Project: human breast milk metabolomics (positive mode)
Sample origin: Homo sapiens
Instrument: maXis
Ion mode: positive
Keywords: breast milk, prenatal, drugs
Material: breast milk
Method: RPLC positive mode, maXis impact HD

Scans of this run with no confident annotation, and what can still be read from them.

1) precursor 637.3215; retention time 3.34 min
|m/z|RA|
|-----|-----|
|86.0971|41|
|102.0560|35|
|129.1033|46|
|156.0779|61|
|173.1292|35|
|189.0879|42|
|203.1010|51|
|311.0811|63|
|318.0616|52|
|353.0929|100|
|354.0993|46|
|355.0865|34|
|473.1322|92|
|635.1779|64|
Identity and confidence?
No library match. Formula: undetermined. Fragments with one fitting formula: 102.0560 C4H8NO2+, 86.0971 C5H12N+. Commonly read as 86.0971 (leucine or isoleucine immonium), though other structures fit.

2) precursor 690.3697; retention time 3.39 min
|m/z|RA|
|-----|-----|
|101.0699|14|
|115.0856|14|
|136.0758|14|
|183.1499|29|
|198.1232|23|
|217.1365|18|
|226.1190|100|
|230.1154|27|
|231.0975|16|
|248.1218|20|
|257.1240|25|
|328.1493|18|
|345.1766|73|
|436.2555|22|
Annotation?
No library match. Formula: undetermined. Fragments with one fitting formula: 115.0856 C5H11N2O+, 101.0699 C4H9N2O+.

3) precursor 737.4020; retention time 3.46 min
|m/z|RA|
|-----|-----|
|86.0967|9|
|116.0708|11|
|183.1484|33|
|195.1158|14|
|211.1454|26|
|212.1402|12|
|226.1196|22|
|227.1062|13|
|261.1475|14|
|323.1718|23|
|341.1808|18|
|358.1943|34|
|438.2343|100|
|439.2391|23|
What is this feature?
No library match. Formula: undetermined. Fragments with one fitting formula: 116.0708 C5H10NO2+, 86.0967 C5H12N+.
